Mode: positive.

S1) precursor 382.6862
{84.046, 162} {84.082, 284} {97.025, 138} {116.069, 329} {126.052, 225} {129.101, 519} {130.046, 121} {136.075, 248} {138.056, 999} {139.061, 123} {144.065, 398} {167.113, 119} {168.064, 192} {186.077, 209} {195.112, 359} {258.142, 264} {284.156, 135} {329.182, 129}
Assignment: Fragments with one fitting formula: 116.069 C5H10NO2+, 84.082 C5H10N+. Commonly read as 84.082 (lysine or pipecolate immonium), though other structures fit. RT 2.9 min.

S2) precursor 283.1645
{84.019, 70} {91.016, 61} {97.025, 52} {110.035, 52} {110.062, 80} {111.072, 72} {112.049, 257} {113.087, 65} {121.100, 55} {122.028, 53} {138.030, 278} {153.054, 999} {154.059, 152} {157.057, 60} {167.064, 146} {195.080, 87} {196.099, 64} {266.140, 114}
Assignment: Best ion formula, uncertain: C14H23N2O4+. RT 2.8 min.

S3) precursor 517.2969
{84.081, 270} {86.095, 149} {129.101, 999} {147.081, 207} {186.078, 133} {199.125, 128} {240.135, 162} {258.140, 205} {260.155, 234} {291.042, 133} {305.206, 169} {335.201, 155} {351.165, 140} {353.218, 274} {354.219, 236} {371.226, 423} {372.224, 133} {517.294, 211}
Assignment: Fragments with one fitting formula: 86.095 C5H12N+, 84.081 C5H10N+. Commonly read as 84.081 (lysine or pipecolate immonium), though other structures fit. RT 2.8 min.

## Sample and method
Sample origin: Solanum tuberosum
MS platform: maXis Impact
Preparation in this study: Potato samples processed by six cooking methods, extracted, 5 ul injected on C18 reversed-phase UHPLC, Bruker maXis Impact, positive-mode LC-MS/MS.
Flesh color: Purple
Treatment: Steamed
Strain: All Blue
Material: potato tuber
Method: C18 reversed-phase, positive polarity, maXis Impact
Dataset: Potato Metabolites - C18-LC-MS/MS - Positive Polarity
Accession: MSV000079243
